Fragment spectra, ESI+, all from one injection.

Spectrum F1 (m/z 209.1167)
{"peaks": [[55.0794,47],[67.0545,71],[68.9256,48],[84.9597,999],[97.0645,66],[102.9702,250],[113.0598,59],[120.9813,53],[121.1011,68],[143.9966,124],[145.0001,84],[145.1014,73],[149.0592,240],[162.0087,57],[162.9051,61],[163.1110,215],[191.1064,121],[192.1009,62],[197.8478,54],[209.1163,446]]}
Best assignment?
The ion is C12H17O3+. Much of the strong signal is not assigned to this ion. RT = 3.3 min

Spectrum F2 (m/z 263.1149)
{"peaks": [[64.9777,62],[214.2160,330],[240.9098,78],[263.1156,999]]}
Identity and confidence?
Best ion formula, uncertain: C15H16N2NaO+. Another ion of the same compound would help confirm this. RT = 4.3 min

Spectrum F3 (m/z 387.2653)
{"peaks": [[71.9487,56],[130.0653,163,"C9H8N+"],[142.1585,81,"C9H20N+"],[146.0598,351,"C9H8NO+"],[188.0704,999,"C11H10NO2+"],[197.7737,66],[200.1635,133,"C11H22NO2+"],[256.2036,94],[267.8818,69],[312.1941,440],[329.2214,761,"C20H29N2O2+"],[379.3033,67]]}
Annotation?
Best ion formula, uncertain: C23H35N2O3+. Class: Carboxylic acids and derivatives. RT = 4.9 min

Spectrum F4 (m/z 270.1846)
{"peaks": [[61.0102,17],[97.9443,20],[120.0444,212,"C7H6NO+"],[148.0754,236,"C9H10NO+"],[149.0786,32],[151.8263,21],[228.0254,22],[270.1848,999,"precursor"]]}
Annotation?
Best ion formula, uncertain: C18H24NO+. RT = 5.9 min

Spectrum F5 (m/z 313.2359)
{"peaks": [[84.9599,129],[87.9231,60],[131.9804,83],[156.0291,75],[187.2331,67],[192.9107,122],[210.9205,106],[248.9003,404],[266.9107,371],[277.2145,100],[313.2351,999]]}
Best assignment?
Neutral losses: 2 H2O to 277.2145. RT = 6.3 min

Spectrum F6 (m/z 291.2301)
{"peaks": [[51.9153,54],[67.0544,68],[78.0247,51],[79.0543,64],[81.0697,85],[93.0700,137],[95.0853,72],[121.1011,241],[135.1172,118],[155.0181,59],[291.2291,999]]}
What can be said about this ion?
Fragments with one fitting formula: 121.1011 C9H13+, 95.0853 C7H11+, 93.0700 C7H9+, 81.0697 C6H9+, 79.0543 C6H7+, 67.0544 C5H7+. RT = 6.7 min

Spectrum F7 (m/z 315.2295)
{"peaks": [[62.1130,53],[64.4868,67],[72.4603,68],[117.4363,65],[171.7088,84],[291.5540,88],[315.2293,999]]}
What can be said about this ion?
Best ion formula, uncertain: C19H32NaO2+. Another ion of the same compound would help confirm this. RT = 7.0 min

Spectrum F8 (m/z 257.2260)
{"peaks": [[60.9196,64],[79.0539,54,"C6H7+"],[81.0699,79,"C6H9+"],[95.0853,76,"C7H11+"],[133.1007,74,"C10H13+"],[140.0681,411],[147.1164,98,"C11H15+"],[159.1167,85,"C12H15+"],[187.1473,134,"C14H19+"],[193.8688,65],[201.1636,275,"C15H21+"],[257.2264,999,"precursor"]]}
Best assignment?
The ion is C19H29+. This scan alone may not settle the call. RT = 7.1 min.
Chance of each structure for C19H30O [M+H-H2O]+: Androstenol, CC12C=CCC1C1CCC3CC(O)CCC3(C)C1CC2: 0.21; something else: 0.79

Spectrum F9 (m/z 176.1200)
{"peaks": [[95.0602,43,"C5H7N2+"],[107.0603,44,"C6H7N2+"],[119.0599,15,"C7H7N2+"],[133.0754,15,"C8H9N2+"],[134.0706,67,"C7H8N3+"],[135.0435,43],[135.0547,43],[135.0654,68],[135.0913,76,"C8H11N2+"],[136.0495,14],[136.0865,74,"C7H10N3+"],[138.9561,15],[148.0866,79,"C8H10N3+"],[150.1025,20,"C8H12N3+"],[153.9371,18],[153.9796,67],[158.0708,21],[159.0658,80],[159.0913,57,"C10H11N2+"],[160.0872,26,"C9H10N3+"],[161.0940,22,"C9H11N3+•"],[176.1179,999,"precursor"]]}
What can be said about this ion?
The ion is C10H14N3+. RT = 11.8 min

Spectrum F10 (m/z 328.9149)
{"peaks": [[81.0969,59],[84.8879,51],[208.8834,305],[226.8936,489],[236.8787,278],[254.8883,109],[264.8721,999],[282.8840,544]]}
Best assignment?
Reads as inorganic or metal-containing ion. RT = 12.0 min

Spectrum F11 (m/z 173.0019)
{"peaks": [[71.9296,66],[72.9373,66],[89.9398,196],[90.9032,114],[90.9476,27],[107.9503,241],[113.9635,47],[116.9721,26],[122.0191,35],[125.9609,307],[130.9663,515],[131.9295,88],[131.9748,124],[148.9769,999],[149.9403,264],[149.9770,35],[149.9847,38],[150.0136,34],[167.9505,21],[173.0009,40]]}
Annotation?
Reads as inorganic or metal-containing ion. RT = 12.2 min

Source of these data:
Source: Homo sapiens
Mass spectrometer: Q Exactive
Preparation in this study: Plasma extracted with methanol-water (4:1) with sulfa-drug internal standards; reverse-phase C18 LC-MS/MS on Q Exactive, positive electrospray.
Material: blood plasma
Method: C18 positive mode Q Exactive
Clinical group: sleep deprivation
Sampling clock time: 5:20
Extract: methanol-water (4:1)
Time: Visit1
Data set: ONR Primary - Human-Plasma
Keywords: GNPS, metabolomics, sleep, humans
